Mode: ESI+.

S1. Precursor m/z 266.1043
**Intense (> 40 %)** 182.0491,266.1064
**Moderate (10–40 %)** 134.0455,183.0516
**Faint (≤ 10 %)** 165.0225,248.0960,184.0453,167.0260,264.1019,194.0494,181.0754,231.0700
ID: Likely CSc1nc(NCC=C(C)CO)c2[nH]cnc2n1 (C11H15N5OS, [M+H]+). Class: Imidazopyrimidines. Estimated probability 0.73. It comes off at 4.7 min.
Candidates for C11H15N5OS [M+H]+, with the chance of each: CSc1nc(NCC=C(C)CO)c2[nH]cnc2n1, p=73% | none of these, p=27%
Peak formulas, by exact mass: 248.0960 = C11H14N5S+ (loss of H2O) | 182.0491 = C6H8N5S+ (*Nc1nc(SC)nc2nc[nH]c12) | 165.0225 = C6H5N4S+ (*c1nc(SC)nc2nc[nH]c12) | 134.0455 = C5H4N5+

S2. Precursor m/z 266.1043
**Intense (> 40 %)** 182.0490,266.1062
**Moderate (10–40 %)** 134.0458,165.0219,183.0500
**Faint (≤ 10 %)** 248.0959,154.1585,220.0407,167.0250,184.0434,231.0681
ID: Likely CSc1nc(NCC=C(C)CO)c2[nH]cnc2n1 (C11H15N5OS, [M+H]+). Estimated probability 0.73. It comes off at 5.0 min.
Candidates for C11H15N5OS [M+H]+, with the chance of each: CSc1nc(NCC=C(C)CO)c2[nH]cnc2n1, p=73% | none of these, p=27%
Peak formulas, by exact mass: 266.1062 = C11H16N5OS+ precursor | 248.0959 = C11H14N5S+ (loss of H2O) | 182.0490 = C6H8N5S+ (*Nc1nc(SC)nc2nc[nH]c12) | 165.0219 = C6H5N4S+ (*c1nc(SC)nc2nc[nH]c12) | 134.0458 = C5H4N5+

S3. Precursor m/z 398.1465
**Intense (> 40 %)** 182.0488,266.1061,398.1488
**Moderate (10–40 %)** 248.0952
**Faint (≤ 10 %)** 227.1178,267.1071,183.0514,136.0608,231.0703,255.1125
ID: Tentatively 2-Methylthioribosyl-trans-zeatin, CSc1nc(NCC=C(C)CO)c2ncn(C3OC(CO)C(O)C3O)c2n1 (C16H23N5O5S, [M+H]+). Estimated probability 0.69. It comes off at 5.3 min.
Candidates for C16H23N5O5S [M+H]+, with the chance of each: 2-Methylthioribosyl-trans-zeatin, CSc1nc(NCC=C(C)CO)c2ncn(C3OC(CO)C(O)C3O)c2n1, p=69% | none of these, p=31%
Peak formulas, by exact mass: 398.1488 = C16H24N5O5S+ precursor | 231.0703 = C11H11N4S+

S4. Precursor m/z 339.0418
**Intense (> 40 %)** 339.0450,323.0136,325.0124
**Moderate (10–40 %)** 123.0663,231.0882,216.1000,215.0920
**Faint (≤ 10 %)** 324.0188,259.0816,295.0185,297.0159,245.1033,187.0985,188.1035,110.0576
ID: Likely Brodimoprim, COc1cc(Cc2cnc(N)nc2N)cc(OC)c1Br (C13H15BrN4O2, [M+H]+). Estimated probability 0.78. It comes off at 5.2 min.
Candidates for C13H15BrN4O2 [M+H]+, with the chance of each: Brodimoprim, COc1cc(Cc2cnc(N)nc2N)cc(OC)c1Br, p=78% | COc1cc(Cc2cnc(N)nc2N)cc(Br)c1OC, p=12% | none of these, p=10%
Peak formulas, by exact mass: 339.0450 = C13H16BrN4O2+ precursor | 323.0136 = C12H12BrN4O2+ (loss of CH4) | 295.0185 = C11H12BrN4O+ (loss of C2H4O) | 245.1033 = C12H13N4O2+ (loss of CH3Br) | 231.0882 = C11H11N4O2+ | 216.1000 = C11H12N4O+• | 215.0920 = C11H11N4O+ | 187.0985 = C10H11N4+ | 123.0663 = C5H7N4+ (*Cc1cnc(N)nc1N)

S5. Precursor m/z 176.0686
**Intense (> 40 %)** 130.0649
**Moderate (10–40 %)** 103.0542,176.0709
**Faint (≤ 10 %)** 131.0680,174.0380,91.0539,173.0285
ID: Likely Indole-3-acetic acid, O=C(O)Cc1c[nH]c2ccccc12 (C10H9NO2, [M+H]+). Estimated probability 0.71. It comes off at 4.9 min.
Candidates for C10H9NO2 [M+H]+, with the chance of each: Indole-3-acetic acid, O=C(O)Cc1c[nH]c2ccccc12, p=71% | none of these, p=29%
Peak formulas, by exact mass: 176.0709 = C10H10NO2+ precursor | 130.0649 = C9H8N+ indolylmethyl (quinolinium) | 103.0542 = C8H7+ (loss of C2H3NO2)

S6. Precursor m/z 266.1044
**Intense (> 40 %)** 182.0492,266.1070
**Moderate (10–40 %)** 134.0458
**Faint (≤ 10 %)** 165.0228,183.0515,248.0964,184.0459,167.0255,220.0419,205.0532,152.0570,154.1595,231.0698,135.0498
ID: Likely CSc1nc(NCC=C(C)CO)c2[nH]cnc2n1 (C11H15N5OS, [M+H]+). Estimated probability 0.73. It comes off at 5.0 min.
Candidates for C11H15N5OS [M+H]+, with the chance of each: CSc1nc(NCC=C(C)CO)c2[nH]cnc2n1, p=73% | none of these, p=27%
Peak formulas, by exact mass: 266.1070 = C11H16N5OS+ precursor | 248.0964 = C11H14N5S+ (loss of H2O) | 182.0492 = C6H8N5S+ (*Nc1nc(SC)nc2nc[nH]c12) | 165.0228 = C6H5N4S+ (*c1nc(SC)nc2nc[nH]c12) | 134.0458 = C5H4N5+

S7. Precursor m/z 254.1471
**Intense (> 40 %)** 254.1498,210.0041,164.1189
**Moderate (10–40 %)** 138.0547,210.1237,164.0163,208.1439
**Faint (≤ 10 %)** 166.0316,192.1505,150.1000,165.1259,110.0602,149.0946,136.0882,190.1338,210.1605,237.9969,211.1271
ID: Losses from the precursor: CH2O2 to 208.1439. No confident formula. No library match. It comes off at 4.9 min.

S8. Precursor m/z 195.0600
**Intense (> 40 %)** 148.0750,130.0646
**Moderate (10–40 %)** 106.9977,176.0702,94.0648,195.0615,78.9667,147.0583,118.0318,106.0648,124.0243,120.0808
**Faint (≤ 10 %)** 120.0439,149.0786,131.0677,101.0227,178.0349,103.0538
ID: Tentative composition C6H15N2OS2+. The call may need more than this one scan. Some main peaks are unassigned, so the spectrum may be mixed. It comes off at 4.7 min.

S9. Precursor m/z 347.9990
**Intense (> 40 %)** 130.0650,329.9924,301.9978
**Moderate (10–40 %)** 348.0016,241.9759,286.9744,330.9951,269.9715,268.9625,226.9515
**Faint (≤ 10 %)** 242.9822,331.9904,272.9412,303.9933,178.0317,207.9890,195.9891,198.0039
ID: Tentative composition C12H14NO5S3+. Estimated probability 0.74. It comes off at 5.0 min.
Peak formulas, by exact mass: 348.0016 = C12H14NO5S3+ precursor | 329.9924 = C12H12NO4S3+ (loss of H2O) | 301.9978 = C11H12NO3S3+ (loss of CH2O2) | 286.9744 = C10H9NO3S3+• | 269.9715 = C10H8NO2S3+ (loss of C2H6O3) | 268.9625 = C10H7NO2S3+• | 241.9759 = C9H8NOS3+ | 226.9515 = C8H5NOS3+• | 207.9890 = C9H6NOS2+ | 198.0039 = C8H8NOS2+ | 195.9891 = C8H6NOS2+ | 178.0317 = C9H8NOS+ | 130.0650 = C9H8N+

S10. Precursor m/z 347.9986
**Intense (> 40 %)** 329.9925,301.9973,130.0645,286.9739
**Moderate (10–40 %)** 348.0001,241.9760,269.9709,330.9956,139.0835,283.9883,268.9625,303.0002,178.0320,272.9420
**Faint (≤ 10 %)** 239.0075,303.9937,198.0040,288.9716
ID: Tentative composition C12H14NO5S3+. Estimated probability 0.74. It comes off at 4.9 min.
Peak formulas, by exact mass: 348.0001 = C12H14NO5S3+ precursor | 329.9925 = C12H12NO4S3+ (loss of H2O) | 301.9973 = C11H12NO3S3+ (loss of CH2O2) | 286.9739 = C10H9NO3S3+• | 283.9883 = C11H10NO2S3+ (loss of CH2O2 + H2O) | 269.9709 = C10H8NO2S3+ (loss of C2H6O3) | 268.9625 = C10H7NO2S3+• | 241.9760 = C9H8NOS3+ | 198.0040 = C8H8NOS2+ | 178.0320 = C9H8NOS+ | 130.0645 = C9H8N+

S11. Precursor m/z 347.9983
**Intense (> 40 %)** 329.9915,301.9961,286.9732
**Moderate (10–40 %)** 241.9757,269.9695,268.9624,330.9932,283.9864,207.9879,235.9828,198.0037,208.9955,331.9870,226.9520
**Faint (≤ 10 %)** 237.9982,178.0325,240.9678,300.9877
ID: Tentative composition C12H14NO5S3+. Estimated probability 0.74. It comes off at 5.2 min.
Peak formulas, by exact mass: 329.9915 = C12H12NO4S3+ (loss of H2O) | 301.9961 = C11H12NO3S3+ (loss of CH2O2) | 286.9732 = C10H9NO3S3+• | 283.9864 = C11H10NO2S3+ (loss of CH2O2 + H2O) | 269.9695 = C10H8NO2S3+ (loss of C2H6O3) | 268.9624 = C10H7NO2S3+• | 241.9757 = C9H8NOS3+ | 237.9982 = C10H8NO2S2+ | 235.9828 = C10H6NO2S2+ | 226.9520 = C8H5NOS3+• | 208.9955 = C9H7NOS2+• | 207.9879 = C9H6NOS2+ | 198.0037 = C8H8NOS2+ | 178.0325 = C9H8NOS+

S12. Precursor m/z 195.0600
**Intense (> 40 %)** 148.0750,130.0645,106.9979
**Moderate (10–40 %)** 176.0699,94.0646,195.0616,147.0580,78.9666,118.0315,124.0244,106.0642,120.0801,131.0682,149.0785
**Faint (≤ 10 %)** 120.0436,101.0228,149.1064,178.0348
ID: Tentative composition C6H15N2OS2+. The call may need more than this one scan. Some main peaks are unassigned, so the spectrum may be mixed. It comes off at 4.7 min.

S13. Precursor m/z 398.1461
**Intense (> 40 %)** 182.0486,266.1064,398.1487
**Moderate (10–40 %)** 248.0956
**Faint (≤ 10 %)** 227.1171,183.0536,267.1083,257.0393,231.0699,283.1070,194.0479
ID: Tentatively 2-Methylthioribosyl-trans-zeatin, CSc1nc(NCC=C(C)CO)c2ncn(C3OC(CO)C(O)C3O)c2n1 (C16H23N5O5S, [M+H]+). Estimated probability 0.69. It comes off at 5.3 min.
Candidates for C16H23N5O5S [M+H]+, with the chance of each: 2-Methylthioribosyl-trans-zeatin, CSc1nc(NCC=C(C)CO)c2ncn(C3OC(CO)C(O)C3O)c2n1, p=69% | none of these, p=31%
Peak formulas, by exact mass: 398.1487 = C16H24N5O5S+ precursor | 283.1070 = C8H19N4O5S+ | 266.1064 = C11H16N5OS+ | 231.0699 = C11H11N4S+

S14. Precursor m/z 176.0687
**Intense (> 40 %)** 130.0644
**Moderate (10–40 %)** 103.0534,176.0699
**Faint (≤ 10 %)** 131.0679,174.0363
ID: Likely Indole-3-acetic acid, O=C(O)Cc1c[nH]c2ccccc12 (C10H9NO2, [M+H]+). Estimated probability 0.71. It comes off at 5.0 min.
Candidates for C10H9NO2 [M+H]+, with the chance of each: Indole-3-acetic acid, O=C(O)Cc1c[nH]c2ccccc12, p=71% | none of these, p=29%
Peak formulas, by exact mass: 176.0699 = C10H10NO2+ precursor | 130.0644 = C9H8N+ indolylmethyl (quinolinium) | 103.0534 = C8H7+ (loss of C2H3NO2)

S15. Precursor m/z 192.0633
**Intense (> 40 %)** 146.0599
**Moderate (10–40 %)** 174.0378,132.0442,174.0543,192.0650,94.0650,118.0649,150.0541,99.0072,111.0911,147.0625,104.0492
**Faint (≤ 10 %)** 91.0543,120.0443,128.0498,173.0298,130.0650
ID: Likely formula C10H9NO3 ([M+H]+, ion C10H10NO3+). Estimated probability 0.84. It comes off at 5.2 min.
Peak formulas, by exact mass: 192.0650 = C10H10NO3+ precursor | 174.0543 = C10H8NO2+ (loss of H2O) | 150.0541 = C8H8NO2+ (loss of C2H2O) | 146.0599 = C9H8NO+ (loss of CH2O2) | 132.0442 = C8H6NO+ (loss of C2H4O2) | 130.0650 = C9H8N+ (loss of CH2O3) | 128.0498 = C9H6N+ (loss of CH2O2 + H2O) | 120.0443 = C7H6NO+ (loss of C3H4O2) | 118.0649 = C8H8N+ (loss of C2H2O3) | 104.0492 = C7H6N+ (loss of C3H4O3) | 99.0072 = C4H3O3+ (loss of C6H7N) | 94.0650 = C6H8N+ (loss of C4H2O3) | 91.0543 = C7H7+

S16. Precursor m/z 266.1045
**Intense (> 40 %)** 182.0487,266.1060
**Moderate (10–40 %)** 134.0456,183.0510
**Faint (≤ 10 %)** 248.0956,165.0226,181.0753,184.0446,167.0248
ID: Likely CSc1nc(NCC=C(C)CO)c2[nH]cnc2n1 (C11H15N5OS, [M+H]+). Estimated probability 0.73. It comes off at 4.7 min.
Candidates for C11H15N5OS [M+H]+, with the chance of each: CSc1nc(NCC=C(C)CO)c2[nH]cnc2n1, p=73% | none of these, p=27%
Peak formulas, by exact mass: 248.0956 = C11H14N5S+ (loss of H2O) | 182.0487 = C6H8N5S+ (*Nc1nc(SC)nc2nc[nH]c12) | 165.0226 = C6H5N4S+ (*c1nc(SC)nc2nc[nH]c12) | 134.0456 = C5H4N5+

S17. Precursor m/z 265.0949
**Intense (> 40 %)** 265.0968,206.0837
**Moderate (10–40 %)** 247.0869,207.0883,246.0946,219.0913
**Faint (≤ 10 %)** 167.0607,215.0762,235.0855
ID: Likely Perlolyrine, OCc1ccc(-c2nccc3c2[nH]c2ccccc23)o1 (C16H12N2O2, [M+H]+). Estimated probability 0.72. It comes off at 5.3 min.
Candidates for C16H12N2O2 [M+H]+, with the chance of each: Perlolyrine, OCc1ccc(-c2nccc3c2[nH]c2ccccc23)o1, p=72% | none of these, p=28%
Peak formulas, by exact mass: 265.0968 = C16H13N2O2+ precursor | 247.0869 = C16H11N2O+ (loss of H2O) | 235.0855 = C15H11N2O+ (loss of CH2O) | 219.0913 = C15H11N2+ (loss of CH2O2) | 206.0837 = C14H10N2+• | 167.0607 = C11H7N2+ (*c1nccc2c1[nH]c1ccccc12)

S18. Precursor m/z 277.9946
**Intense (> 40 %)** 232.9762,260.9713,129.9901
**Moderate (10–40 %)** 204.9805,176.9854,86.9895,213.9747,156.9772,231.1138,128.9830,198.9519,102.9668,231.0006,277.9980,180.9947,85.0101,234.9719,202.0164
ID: Likely formula C9H11NO3S3 ([M+H]+, ion C9H12NO3S3+). Estimated probability 0.87. It comes off at 5.2 min.
Peak formulas, by exact mass: 277.9980 = C9H12NO3S3+ precursor | 260.9713 = C9H9O3S3+ (loss of NH3) | 232.9762 = C8H9O2S3+ (loss of CH3NO) | 231.0006 = C8H9NO3S2+• | 213.9747 = C8H6O3S2+• | 204.9805 = C7H9OS3+ (loss of C2H3NO2) | 180.9947 = C8H5O3S+ (loss of CH7NS2) | 176.9854 = C6H9S3+ | 156.9772 = C6H5OS2+ | 128.9830 = C5H5S2+ | 102.9668 = C3H3S2+ | 86.9895 = C3H3OS+ | 85.0101 = C4H5S+

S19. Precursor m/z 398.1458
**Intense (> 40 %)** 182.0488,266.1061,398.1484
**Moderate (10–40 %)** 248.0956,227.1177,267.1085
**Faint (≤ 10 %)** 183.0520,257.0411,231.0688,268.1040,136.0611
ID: Tentatively 2-Methylthioribosyl-trans-zeatin, CSc1nc(NCC=C(C)CO)c2ncn(C3OC(CO)C(O)C3O)c2n1 (C16H23N5O5S, [M+H]+). Estimated probability 0.69. It comes off at 5.3 min.
Candidates for C16H23N5O5S [M+H]+, with the chance of each: 2-Methylthioribosyl-trans-zeatin, CSc1nc(NCC=C(C)CO)c2ncn(C3OC(CO)C(O)C3O)c2n1, p=69% | none of these, p=31%
Peak formulas, by exact mass: 398.1484 = C16H24N5O5S+ precursor | 268.1040 = C10H14N5O4+ | 266.1061 = C11H16N5OS+

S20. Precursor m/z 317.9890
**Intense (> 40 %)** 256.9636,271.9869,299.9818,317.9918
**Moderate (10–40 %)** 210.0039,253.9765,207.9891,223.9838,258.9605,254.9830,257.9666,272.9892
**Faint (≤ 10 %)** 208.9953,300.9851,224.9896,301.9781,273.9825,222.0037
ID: Reads as inorganic or metal-containing ion. Estimated probability 0.80. It comes off at 4.9 min.

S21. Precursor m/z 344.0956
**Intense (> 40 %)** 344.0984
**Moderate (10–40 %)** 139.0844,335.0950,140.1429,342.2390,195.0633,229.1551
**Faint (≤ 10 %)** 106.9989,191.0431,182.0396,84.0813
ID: Small ions: 140.1429 C9H18N+, 84.0813 C5H10N+. Commonly read as 84.0813 (lysine or pipecolate immonium), though other structures fit. No confident formula. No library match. It comes off at 4.8 min.

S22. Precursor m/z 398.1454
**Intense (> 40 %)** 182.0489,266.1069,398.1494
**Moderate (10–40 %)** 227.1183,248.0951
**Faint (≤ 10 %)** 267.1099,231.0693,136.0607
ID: Tentatively 2-Methylthioribosyl-trans-zeatin, CSc1nc(NCC=C(C)CO)c2ncn(C3OC(CO)C(O)C3O)c2n1 (C16H23N5O5S, [M+H]+). Estimated probability 0.69. It comes off at 5.1 min.
Candidates for C16H23N5O5S [M+H]+, with the chance of each: 2-Methylthioribosyl-trans-zeatin, CSc1nc(NCC=C(C)CO)c2ncn(C3OC(CO)C(O)C3O)c2n1, p=69% | none of these, p=31%
Peak formulas, by exact mass: 398.1494 = C16H24N5O5S+ precursor | 266.1069 = C11H16N5OS+

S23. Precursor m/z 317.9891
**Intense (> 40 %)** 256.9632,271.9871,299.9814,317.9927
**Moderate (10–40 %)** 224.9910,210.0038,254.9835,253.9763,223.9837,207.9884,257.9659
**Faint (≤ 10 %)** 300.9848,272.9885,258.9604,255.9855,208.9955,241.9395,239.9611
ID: Reads as inorganic or metal-containing ion. Estimated probability 0.80. It comes off at 4.9 min.

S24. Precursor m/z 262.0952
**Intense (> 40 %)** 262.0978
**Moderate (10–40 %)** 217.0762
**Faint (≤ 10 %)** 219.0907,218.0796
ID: Tentatively 10H-indolo[3,2-b]quinoline-11-carboxamide, NC(=O)c1c2ccccc2nc2c1[nH]c1ccccc12 (C16H11N3O, [M+H]+). Estimated probability 0.64. It comes off at 4.6 min.
Candidates for C16H11N3O [M+H]+, with the chance of each: 10H-indolo[3,2-b]quinoline-11-carboxamide, NC(=O)c1c2ccccc2nc2c1[nH]c1ccccc12, p=64% | none of these, p=36%
Peak formulas, by exact mass: 262.0978 = C16H12N3O+ precursor | 219.0907 = C15H11N2+ (loss of HNCO) | 217.0762 = C15H9N2+ (loss of CH3NO)

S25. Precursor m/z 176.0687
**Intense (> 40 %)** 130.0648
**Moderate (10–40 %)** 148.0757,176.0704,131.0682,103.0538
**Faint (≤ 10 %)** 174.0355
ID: Tentatively Indole-3-acetic acid, O=C(O)Cc1c[nH]c2ccccc12 (C10H9NO2, [M+H]+). Class: Indoles and derivatives. Estimated probability 0.69. It comes off at 4.7 min.
Candidates for C10H9NO2 [M+H]+, with the chance of each: Indole-3-acetic acid, O=C(O)Cc1c[nH]c2ccccc12, p=69% | none of these, p=31%
Peak formulas, by exact mass: 176.0704 = C10H10NO2+ precursor | 148.0757 = C9H10NO+ (loss of CO) | 130.0648 = C9H8N+ (loss of CH2O2) | 103.0538 = C8H7+ (loss of C2H3NO2)

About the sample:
Organism: Burkholderia
Instrument: impact
This injection: strain: Burkholderia cenocepacia J2315 hmgA variant; medium: LB; genotype: hmgA variant; time: 48 h; extract: ethyl acetate
Study: Burkholderia trimethoprim LB
Repository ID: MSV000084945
